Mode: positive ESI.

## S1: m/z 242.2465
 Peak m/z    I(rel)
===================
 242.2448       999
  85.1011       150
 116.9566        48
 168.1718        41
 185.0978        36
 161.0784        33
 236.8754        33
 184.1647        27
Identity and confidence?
Tentative composition C15H32NO+. This scan alone may not settle the call. Observed at 7.6 min.

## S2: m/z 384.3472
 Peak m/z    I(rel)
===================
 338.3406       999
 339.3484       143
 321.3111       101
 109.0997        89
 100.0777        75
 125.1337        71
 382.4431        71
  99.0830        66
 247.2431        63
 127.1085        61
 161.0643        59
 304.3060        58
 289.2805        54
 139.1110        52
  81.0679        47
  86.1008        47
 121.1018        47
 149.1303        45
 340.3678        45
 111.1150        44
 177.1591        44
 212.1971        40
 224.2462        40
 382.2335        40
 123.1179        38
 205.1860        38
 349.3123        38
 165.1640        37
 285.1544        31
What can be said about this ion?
Likely formula C23H45NO3 ([M+H]+, ion C23H46NO3+). Observed at 7.7 min.
Peak assignments: m/z 121.1018 C9H13+; m/z 139.1110 C9H15O+; m/z 338.3406 C22H44NO+ (CH2O2 lost)

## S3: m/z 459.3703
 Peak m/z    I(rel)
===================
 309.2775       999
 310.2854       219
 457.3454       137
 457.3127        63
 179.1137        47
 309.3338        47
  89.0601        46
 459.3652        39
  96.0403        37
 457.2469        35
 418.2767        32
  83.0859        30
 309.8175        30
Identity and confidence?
Tentatively the lipid FA 18:1 ester of tetraethylene glycol (C26H50O6, [M+H]+). This scan alone may not settle the call. Observed at 7.7 min.
Peak assignments: m/z 309.2775 C20H37O2+; m/z 459.3652 C26H51O6+ (precursor)

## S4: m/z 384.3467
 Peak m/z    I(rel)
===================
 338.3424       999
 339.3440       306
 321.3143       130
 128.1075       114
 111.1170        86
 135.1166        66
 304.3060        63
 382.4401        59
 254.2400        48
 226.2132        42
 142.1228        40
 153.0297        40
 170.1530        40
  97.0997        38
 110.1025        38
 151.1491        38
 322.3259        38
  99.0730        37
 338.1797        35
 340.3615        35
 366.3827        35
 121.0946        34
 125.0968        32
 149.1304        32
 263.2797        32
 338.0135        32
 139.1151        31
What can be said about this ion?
Likely formula C23H45NO3 ([M+H]+, ion C23H46NO3+). Observed at 7.7 min.
Peak assignments: m/z 111.1170 C8H15+; m/z 128.1075 C7H14NO+; m/z 135.1166 C10H15+; m/z 321.3143 C22H41O+ (CH5NO2 lost); m/z 338.3424 C22H44NO+ (CH2O2 lost)

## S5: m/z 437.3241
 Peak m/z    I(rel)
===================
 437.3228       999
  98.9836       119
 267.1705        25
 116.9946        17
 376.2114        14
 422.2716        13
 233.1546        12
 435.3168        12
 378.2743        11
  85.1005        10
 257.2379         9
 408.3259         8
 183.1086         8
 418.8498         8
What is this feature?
Tentative composition C24H46NaO5+. This ion alone may not settle the call. Observed at 7.7 min.
Peak assignments: m/z 85.1005 C6H13+; m/z 233.1546 C15H21O2+

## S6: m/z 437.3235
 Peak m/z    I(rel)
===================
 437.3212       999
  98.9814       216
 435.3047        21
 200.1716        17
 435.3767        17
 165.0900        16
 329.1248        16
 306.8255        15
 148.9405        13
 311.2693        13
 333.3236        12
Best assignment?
Tentative composition C24H46NaO5+. This ion alone may not settle the call. Observed at 7.7 min.

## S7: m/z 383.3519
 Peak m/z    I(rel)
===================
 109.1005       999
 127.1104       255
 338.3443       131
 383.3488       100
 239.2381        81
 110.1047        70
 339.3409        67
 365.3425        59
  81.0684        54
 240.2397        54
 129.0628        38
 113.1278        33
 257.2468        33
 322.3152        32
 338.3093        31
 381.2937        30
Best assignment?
Composition C24H47O3+; not identified further. This scan alone may not settle the call. Observed at 7.8 min.
Peak assignments: m/z 109.1005 C8H13+; m/z 365.3425 C24H45O2+ (H2O lost); m/z 383.3488 C24H47O3+ (precursor)

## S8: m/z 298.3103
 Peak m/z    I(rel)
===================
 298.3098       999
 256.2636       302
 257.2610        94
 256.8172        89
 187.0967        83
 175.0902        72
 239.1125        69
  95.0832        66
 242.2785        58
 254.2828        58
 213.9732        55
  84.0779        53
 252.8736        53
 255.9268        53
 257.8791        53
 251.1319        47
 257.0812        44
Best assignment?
Tentative composition C19H40NO+. Observed at 7.8 min.

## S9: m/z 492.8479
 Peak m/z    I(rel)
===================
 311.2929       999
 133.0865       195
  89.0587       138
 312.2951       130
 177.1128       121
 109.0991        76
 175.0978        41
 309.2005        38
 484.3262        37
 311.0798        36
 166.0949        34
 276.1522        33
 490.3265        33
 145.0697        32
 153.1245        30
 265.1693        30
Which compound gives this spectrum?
By mass alone: 133.0865 C6H13O3+, 89.0587 C4H9O2+. Possible markers: 133.0865 (polyethylene glycol unit). Observed at 7.9 min.

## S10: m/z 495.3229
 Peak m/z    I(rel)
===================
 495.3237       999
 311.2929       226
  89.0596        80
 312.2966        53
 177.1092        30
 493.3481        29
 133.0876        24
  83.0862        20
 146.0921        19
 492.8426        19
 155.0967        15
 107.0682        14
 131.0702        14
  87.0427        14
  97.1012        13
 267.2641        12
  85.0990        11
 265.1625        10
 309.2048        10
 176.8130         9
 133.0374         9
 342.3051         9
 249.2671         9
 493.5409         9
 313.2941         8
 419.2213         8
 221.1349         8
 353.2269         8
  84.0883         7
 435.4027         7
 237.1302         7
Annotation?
By mass alone: 131.0702 C6H11O3+, 97.1012 C7H13+, 89.0596 C4H9O2+, 83.0862 C6H11+. Possible markers: 89.0596 (polyethylene glycol unit). Observed at 7.9 min.

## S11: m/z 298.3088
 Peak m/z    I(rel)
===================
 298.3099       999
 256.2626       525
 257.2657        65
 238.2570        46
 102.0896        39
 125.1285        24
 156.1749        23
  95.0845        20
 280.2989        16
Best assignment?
Likely formula C19H39NO ([M+H]+, ion C19H40NO+). Observed at 7.9 min.
Peak assignments: m/z 156.1749 C10H22N+; m/z 256.2626 C16H34NO+ (C3H6 lost); m/z 298.3099 C19H40NO+ (precursor)

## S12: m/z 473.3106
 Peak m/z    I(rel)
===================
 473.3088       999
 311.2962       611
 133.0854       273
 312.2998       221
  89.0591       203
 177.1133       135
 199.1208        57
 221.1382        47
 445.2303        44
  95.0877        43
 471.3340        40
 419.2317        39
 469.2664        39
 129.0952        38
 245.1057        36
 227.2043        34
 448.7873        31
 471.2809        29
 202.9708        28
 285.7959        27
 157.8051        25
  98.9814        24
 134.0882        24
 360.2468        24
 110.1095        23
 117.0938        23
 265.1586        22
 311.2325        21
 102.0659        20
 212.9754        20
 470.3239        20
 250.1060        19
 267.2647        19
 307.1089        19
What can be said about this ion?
Tentative composition C25H45O8+. This scan alone may not settle the call. Observed at 7.9 min.

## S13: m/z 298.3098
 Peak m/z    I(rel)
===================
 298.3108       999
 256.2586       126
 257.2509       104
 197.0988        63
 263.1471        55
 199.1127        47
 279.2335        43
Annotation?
Tentative composition C19H40NO+. Observed at 7.9 min.

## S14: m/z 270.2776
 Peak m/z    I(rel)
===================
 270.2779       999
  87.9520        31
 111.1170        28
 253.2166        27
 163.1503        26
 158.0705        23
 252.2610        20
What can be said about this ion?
Tentative composition C17H36NO+. This scan alone may not settle the call. Observed at 8.0 min.

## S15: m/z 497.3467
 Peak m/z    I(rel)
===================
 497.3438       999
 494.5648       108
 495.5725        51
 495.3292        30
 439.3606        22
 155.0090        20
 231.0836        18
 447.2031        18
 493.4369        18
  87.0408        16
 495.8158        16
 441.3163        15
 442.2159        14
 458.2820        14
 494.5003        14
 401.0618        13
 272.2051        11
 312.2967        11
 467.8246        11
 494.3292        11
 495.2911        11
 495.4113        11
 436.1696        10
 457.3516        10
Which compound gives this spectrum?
Tentative composition C28H49O7+. This scan alone may not settle the call. Observed at 8.0 min.

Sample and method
Organism or sample type: Homo sapiens
Mass spectrometer: maXis
Study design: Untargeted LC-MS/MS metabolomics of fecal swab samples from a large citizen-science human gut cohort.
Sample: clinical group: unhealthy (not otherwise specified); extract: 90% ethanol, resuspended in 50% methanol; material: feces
Study: AmericanGut3K dataset
Accession: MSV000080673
